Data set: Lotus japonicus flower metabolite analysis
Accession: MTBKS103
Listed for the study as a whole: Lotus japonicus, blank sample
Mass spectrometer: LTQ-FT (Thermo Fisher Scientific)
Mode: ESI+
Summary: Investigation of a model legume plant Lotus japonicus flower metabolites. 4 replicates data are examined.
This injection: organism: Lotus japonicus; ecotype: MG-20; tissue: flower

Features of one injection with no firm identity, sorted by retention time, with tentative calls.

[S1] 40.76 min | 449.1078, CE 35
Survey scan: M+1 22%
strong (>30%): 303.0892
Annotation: Ion formula probably C21H21O11+. This scan alone may not settle the call. Estimated probability 0.83.

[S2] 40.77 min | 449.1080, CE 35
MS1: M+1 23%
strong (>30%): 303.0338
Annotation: Ion formula probably C21H21O11+. This scan alone may not settle the call. Estimated probability 0.83.
Peaks: 303.0338 C11H11O10+

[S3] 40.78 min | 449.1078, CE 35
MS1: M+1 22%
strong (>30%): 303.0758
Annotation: Ion formula probably C21H21O11+. This scan alone may not settle the call. Some main peaks are unassigned, so the spectrum may be mixed.

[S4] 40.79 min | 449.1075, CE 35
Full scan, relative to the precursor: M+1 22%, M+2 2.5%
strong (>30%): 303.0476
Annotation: Ion formula probably C21H21O11+. This scan alone may not settle the call. Estimated probability 0.83.
Peaks: 303.0476 C15H11O7+

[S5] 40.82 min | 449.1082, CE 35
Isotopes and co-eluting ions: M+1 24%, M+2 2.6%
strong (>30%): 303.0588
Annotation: Ion formula probably C21H21O11+. This scan alone may not settle the call. Some main peaks are unassigned, so the spectrum may be mixed.

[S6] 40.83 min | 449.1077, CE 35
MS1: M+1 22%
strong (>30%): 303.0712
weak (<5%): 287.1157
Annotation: Ion formula probably C21H21O11+. This scan alone may not settle the call. Estimated probability 0.83.
Peaks: 303.0712 C12H15O9+

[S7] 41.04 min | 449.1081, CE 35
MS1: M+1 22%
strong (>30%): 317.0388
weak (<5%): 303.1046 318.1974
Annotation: Ion formula probably C21H21O11+. This scan alone may not settle the call. Some main peaks are unassigned, so the spectrum may be mixed.

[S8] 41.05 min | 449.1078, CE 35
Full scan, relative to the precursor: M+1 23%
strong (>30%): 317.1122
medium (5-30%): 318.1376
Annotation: Ion formula probably C21H21O11+. This scan alone may not settle the call. Some main peaks are unassigned, so the spectrum may be mixed.
